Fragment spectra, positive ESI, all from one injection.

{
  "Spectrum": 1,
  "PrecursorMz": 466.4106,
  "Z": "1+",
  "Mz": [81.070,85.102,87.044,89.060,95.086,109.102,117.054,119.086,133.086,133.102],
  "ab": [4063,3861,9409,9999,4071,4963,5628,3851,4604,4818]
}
Tentatively CCCCCCCCCCCCCCCOCCOCCOCCOCCOCCO or a related isomer (C25H52O6, [M+NH4]+). Class: Organooxygen compounds. This scan alone may not settle the call. Confidence 0.51. RT = 670 s.
Ranked candidates for C25H52O6 [M+NH4]+: CCCCCCCCCCCCCCCOCCOCCOCCOCCOCCO, p=0.20 | none of these, p=0.80
Peak assignments: 81.070: C6H9+ | 85.102: C6H13+ | 87.044: C4H7O2+ | 95.086: C7H11+ | 109.102: C8H13+ | 117.054: C5H9O3+ | 119.086: C9H11+ | 133.102: C10H13+

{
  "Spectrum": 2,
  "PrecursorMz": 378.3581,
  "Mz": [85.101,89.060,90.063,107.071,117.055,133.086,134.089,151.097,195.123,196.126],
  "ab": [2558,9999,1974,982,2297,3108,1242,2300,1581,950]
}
Likely formula C21H44O4 ([M+NH4]+, ion C21H48NO4+). Class: Organooxygen compounds. Confidence 0.84. RT = 670 s.
Ranked candidates for C21H44O4 [M+NH4]+: 2-[2-(2-pentadecoxyethoxy)ethoxy]ethanol, CCCCCCCCCCCCCCCOCCOCCOCCO, p=0.46 | none of these, p=0.54
Peak assignments: 85.101: C6H13+ | 107.071: C4H11O3+ | 117.055: C5H9O3+ | 151.097: C6H15O4+

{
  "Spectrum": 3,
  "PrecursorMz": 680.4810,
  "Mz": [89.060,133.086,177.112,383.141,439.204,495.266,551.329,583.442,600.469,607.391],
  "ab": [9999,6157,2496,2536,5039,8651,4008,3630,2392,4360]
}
Tentative composition C42H67NO4P+. Confidence 0.77. RT = 666 s.
Peak assignments: 383.141: C22H24O4P+ | 439.204: C26H32O4P+ | 495.266: C30H40O4P+ | 551.329: C34H48O4P+ | 607.391: C38H56O4P+ loss of C4H11N

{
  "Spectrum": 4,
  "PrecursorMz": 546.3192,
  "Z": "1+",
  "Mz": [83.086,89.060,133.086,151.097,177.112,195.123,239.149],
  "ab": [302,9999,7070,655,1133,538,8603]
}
Ranked ion formulas (unconfirmed): C27H49NO8P+ (98% of fragment height). The first would be C27H48NO8P as [M+H]+. If C27H49NO8P+: peaks explained: 195.123 C8H19O5+, 151.097 C6H15O4+. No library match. RT = 673 s

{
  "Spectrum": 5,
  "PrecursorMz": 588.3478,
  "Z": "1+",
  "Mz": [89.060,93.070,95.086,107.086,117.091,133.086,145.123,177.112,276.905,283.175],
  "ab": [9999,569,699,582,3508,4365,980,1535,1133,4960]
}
Fragments with one fitting formula: 145.123 C8H17O2+, 133.086 C6H13O3+, 117.091 C6H13O2+, 107.086 C8H11+, 95.086 C7H11+, 93.070 C7H9+, 89.060 C4H9O2+. Often a marker: 133.086 (polyethylene glycol unit), 89.060 (polyethylene glycol unit); isomers are possible. No confident formula. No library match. RT = 674 s

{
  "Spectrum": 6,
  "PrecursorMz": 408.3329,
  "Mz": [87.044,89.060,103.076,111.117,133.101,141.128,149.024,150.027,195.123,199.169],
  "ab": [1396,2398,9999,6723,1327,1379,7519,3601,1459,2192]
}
Tentative composition C21H46NO6+. This scan alone may not settle the call. Confidence 0.71. RT = 664 s.
Peak assignments: 87.044: C4H7O2+ | 103.076: C5H11O2+ | 111.117: C8H15+ | 133.101: C10H13+ | 141.128: C9H17O+ | 195.123: C8H19O5+ | 199.169: C12H23O2+

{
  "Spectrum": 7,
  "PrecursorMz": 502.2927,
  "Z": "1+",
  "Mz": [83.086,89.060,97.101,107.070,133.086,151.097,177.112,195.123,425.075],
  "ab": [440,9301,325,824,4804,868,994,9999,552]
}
Fragments with one fitting formula: 151.097 C6H15O4+, 133.086 C6H13O3+, 107.070 C4H11O3+, 89.060 C4H9O2+. Often a marker: 133.086 (polyethylene glycol unit), 89.060 (polyethylene glycol unit); isomers are possible. Ranked ion formulas (unconfirmed): C25H45NO7P+ (93% of fragment height). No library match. RT = 673 s

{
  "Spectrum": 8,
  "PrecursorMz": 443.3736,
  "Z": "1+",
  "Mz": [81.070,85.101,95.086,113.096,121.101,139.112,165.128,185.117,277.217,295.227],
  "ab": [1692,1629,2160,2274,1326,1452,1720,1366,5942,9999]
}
Fragments with one fitting formula: 165.128 C11H17O+, 139.112 C9H15O+, 113.096 C7H13O+, 95.086 C7H11+, 85.101 C6H13+, 81.070 C6H9+. Ranked ion formulas (unconfirmed): C26H51O5+ (71% of fragment height). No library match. RT = 673 s

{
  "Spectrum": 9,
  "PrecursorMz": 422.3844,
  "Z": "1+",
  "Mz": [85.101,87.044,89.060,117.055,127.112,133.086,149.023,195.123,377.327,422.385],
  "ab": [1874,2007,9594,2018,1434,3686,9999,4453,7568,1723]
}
Tentative composition C23H52NO5+. Confidence 0.56. RT = 670 s.
Ranked candidates for C23H48O5 [M+NH4]+: 2-[2-[2-(2-pentadecoxyethoxy)ethoxy]ethoxy]ethanol, CCCCCCCCCCCCCCCOCCOCCOCCOCCO, p=0.27 | none of these, p=0.73
Peak assignments: 85.101: C6H13+ | 87.044: C4H7O2+ | 117.055: C5H9O3+ | 127.112: C8H15O+ | 195.123: C8H19O5+ | 377.327: C21H45O5+ loss of C2H7N | 422.385: precursor

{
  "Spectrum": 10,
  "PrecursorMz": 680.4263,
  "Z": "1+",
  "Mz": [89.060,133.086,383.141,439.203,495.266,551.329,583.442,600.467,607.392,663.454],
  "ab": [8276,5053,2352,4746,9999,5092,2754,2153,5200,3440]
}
Tentative composition C30H66NO13S+. RT = 665 s

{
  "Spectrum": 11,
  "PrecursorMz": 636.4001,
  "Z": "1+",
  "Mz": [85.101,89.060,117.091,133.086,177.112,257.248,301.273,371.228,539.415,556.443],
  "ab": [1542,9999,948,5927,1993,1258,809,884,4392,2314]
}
Likely CCCCCCCCCCCCOCCOCCOCCOCCOCCOCCOCCOCCOS(=O)(=O)O or a close isomer (C28H58O12S, [M+NH4]+). Class: Organic sulfuric acids and derivatives. Confidence 0.71. RT = 664 s.
Ranked candidates for C28H58O12S [M+NH4]+: CCCCCCCCCCCCOCCOCCOCCOCCOCCOCCOCCOCCOS(=O)(=O)O, p=0.71 | none of these, p=0.29
Peak assignments: 85.101: C6H13+ | 89.060: C4H9O2+ | 117.091: C6H13O2+ | 133.086: C6H13O3+ | 177.112: C8H17O4+ | 257.248: C16H33O2+ | 301.273: C18H37O3+ | 371.228: C16H35O9+ | 539.415: C28H59O9+ loss of H3NO3S

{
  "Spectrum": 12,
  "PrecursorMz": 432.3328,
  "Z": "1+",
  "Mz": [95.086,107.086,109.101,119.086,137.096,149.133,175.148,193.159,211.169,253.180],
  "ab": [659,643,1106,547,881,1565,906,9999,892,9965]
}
Fragments with one fitting formula: 149.133 C11H17+, 137.096 C9H13O+, 119.086 C9H11+, 109.101 C8H13+, 107.086 C8H11+, 95.086 C7H11+. Ranked ion formulas (unconfirmed): C23H46NO6+ (84% of fragment height). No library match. RT = 671 s

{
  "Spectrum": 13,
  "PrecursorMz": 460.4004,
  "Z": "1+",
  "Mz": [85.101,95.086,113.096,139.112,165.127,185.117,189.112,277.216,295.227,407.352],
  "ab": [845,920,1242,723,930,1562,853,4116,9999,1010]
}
Fragments with one fitting formula: 165.127 C11H17O+, 139.112 C9H15O+, 113.096 C7H13O+, 95.086 C7H11+, 85.101 C6H13+. Ranked ion formulas (unconfirmed): C26H54NO5+ (71% of fragment height). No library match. RT = 671 s

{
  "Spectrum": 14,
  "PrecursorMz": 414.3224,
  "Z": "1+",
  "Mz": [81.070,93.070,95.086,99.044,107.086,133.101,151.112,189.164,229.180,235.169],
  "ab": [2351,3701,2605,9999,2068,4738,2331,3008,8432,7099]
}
Ranked ion formulas (unconfirmed): C23H44NO5+ (88% of fragment height). If C23H44NO5+: assigned ions: 229.180 C13H25O3+, 189.164 C14H21+, 151.112 C10H15O+, 133.101 C10H13+, 107.086 C8H11+, 99.044 C5H7O2+, 95.086 C7H11+, 93.070 C7H9+, 81.070 C6H9+. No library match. RT = 666 s

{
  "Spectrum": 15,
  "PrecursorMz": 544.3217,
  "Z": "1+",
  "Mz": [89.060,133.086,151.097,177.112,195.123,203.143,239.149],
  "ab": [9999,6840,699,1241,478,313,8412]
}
Fragments with one fitting formula: 151.097 C6H15O4+, 133.086 C6H13O3+, 89.060 C4H9O2+. Often a marker: 133.086 (polyethylene glycol unit), 89.060 (polyethylene glycol unit); isomers are possible. No confident formula. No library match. RT = 674 s

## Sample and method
Source given for the study: environmental samples
Instrument: Q Exactive
Preparation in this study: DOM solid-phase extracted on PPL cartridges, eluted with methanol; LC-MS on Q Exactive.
Setting: water depth 2 m
Material: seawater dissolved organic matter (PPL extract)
Extract: PPL solid-phase extraction, methanol
Title: DOM - Patagonia Fjord
Accession: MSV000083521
